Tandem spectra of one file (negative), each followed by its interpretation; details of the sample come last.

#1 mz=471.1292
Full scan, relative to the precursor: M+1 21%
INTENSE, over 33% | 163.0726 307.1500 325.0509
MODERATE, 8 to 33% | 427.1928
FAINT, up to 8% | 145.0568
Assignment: Ranked ion formulas (unconfirmed): C16H29N2O10P2- 0.31. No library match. It comes off at 58.8 min. CE 35.

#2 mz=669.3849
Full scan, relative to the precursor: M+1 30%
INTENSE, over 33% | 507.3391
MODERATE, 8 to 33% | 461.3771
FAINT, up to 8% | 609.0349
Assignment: Tentative composition C35H57O12-. It comes off at 59.2 min. CE 35.

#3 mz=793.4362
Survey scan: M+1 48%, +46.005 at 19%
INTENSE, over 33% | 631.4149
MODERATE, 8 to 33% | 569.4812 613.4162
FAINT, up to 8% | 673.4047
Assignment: Composition C42H65O14-; not identified further. This scan alone may not settle the call. Much of the strong signal is not assigned to this ion. It comes off at 61.8 min. CE 35.

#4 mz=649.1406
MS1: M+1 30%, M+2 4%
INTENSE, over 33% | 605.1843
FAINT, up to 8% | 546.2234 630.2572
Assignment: Tentative composition C29H29O17-. This scan alone may not settle the call. Much of the strong signal is not assigned to this ion. It comes off at 59.7 min. CE 35.

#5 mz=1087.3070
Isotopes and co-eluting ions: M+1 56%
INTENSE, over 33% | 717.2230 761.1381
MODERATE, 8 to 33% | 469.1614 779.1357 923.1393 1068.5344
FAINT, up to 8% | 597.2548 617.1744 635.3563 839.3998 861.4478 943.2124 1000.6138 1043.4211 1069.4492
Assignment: Tentative composition C54H55O24-. It comes off at 61.1 min. CE 35.
Fragment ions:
469.1614: C36H21O-
617.1744: C26H33O17-
717.2230: C31H41O19-
761.1381: C37H29O18-
943.2124: C43H43O24- loss of C11H12

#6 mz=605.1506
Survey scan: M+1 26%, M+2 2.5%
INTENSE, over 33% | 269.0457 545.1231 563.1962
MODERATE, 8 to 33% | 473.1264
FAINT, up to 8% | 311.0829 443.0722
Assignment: Tentative composition C28H29O15-. It comes off at 61.2 min. CE 35.
Fragment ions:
269.0457: C15H9O5-
473.1264: C27H21O8- loss of CH8O7
Chance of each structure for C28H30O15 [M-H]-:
CC(=O)OCC1OC(Oc2cc3c(c(O)c2C)C(=O)c2ccc(O)cc2C3=O)C(OC2OCC(O)C(O)C2O)C(O)C1O 4%
CC(=O)OC1C(Oc2cc(O)c3c(=O)cc(-c4ccc(O)cc4)oc3c2)OC(COC2OCC(O)(CO)C2O)C(O)C1O 4%
6''-Acetylapiin, CC(=O)OCC1OC(Oc2cc(O)c3c(=O)cc(-c4ccc(O)cc4)oc3c2)C(OC2OCC(O)(CO)C2O)C(O)C1O 4%
other 88%

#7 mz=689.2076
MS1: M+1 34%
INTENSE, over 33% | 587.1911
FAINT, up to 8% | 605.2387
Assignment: Tentative composition C33H37O16-. This scan alone may not settle the call. Much of the strong signal is not assigned to this ion. It comes off at 58.7 min. CE 35.

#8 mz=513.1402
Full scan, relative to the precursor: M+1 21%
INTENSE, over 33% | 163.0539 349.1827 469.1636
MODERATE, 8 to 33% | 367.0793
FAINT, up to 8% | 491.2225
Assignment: Composition C26H25O11-; not identified further. This scan alone may not settle the call. It comes off at 58.9 min. CE 35.

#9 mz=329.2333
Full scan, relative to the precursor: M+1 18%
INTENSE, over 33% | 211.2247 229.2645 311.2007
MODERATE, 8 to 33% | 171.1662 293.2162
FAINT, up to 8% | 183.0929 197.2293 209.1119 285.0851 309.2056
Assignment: Tentative composition C18H33O5-. Much of the strong signal is not assigned to this ion. It comes off at 62.5 min. CE 35.

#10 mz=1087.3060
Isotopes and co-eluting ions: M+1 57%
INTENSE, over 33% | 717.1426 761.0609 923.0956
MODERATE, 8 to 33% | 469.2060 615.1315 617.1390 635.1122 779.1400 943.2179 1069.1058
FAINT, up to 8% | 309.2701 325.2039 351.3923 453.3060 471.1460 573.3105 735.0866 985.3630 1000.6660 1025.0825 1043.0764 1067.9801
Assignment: Tentative composition C54H55O24-. This scan alone may not settle the call. It comes off at 60.6 min. CE 35.

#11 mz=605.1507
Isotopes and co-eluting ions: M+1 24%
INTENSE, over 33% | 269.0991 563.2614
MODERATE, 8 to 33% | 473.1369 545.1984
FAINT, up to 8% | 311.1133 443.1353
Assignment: Composition C28H29O15-; not identified further. This scan alone may not settle the call. Much of the strong signal is not assigned to this ion. It comes off at 60.8 min. CE 35.

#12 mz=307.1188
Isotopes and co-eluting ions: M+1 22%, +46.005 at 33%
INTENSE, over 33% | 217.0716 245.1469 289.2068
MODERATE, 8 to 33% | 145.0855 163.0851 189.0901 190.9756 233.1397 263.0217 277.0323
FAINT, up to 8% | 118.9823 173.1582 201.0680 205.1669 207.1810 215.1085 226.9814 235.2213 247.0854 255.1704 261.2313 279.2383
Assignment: Tentative composition C16H19O6-. Much of the strong signal is not assigned to this ion. It comes off at 62.4 min. CE 35.

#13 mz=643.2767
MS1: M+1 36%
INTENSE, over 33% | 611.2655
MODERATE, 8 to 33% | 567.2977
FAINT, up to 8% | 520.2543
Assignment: Tentative composition C35H39N4O8-. This scan alone may not settle the call. It comes off at 60.7 min. CE 35.

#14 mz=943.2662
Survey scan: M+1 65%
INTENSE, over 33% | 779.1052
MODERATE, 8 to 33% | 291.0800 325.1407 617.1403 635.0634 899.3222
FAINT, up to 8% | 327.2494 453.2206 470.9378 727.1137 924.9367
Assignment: Tentative composition C48H47O20-. This scan alone may not settle the call. It comes off at 60.7 min. CE 35.

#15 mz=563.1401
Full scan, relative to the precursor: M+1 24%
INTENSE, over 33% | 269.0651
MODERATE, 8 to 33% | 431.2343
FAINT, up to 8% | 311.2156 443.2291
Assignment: Tentative composition C26H27O14-. This ion alone may not settle the call. It comes off at 61.6 min. CE 35.

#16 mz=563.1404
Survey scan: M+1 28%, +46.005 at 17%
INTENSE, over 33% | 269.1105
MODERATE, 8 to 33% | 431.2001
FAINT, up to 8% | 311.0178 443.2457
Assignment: Composition C26H27O14-; not identified further. This scan alone may not settle the call. Much of the strong signal is not assigned to this ion. It comes off at 62.1 min. CE 35.

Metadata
Listed for the study as a whole: Petroselinum crispum, blank sample
Acquired on: LTQ-FT (Thermo Fisher Scientific)
Sample metadata: treatment: greenhouse grown; tissue: shoot; organism: Petroselinum crispum; cultivar: Paramount
Data set: LC-MS analysis of parsley
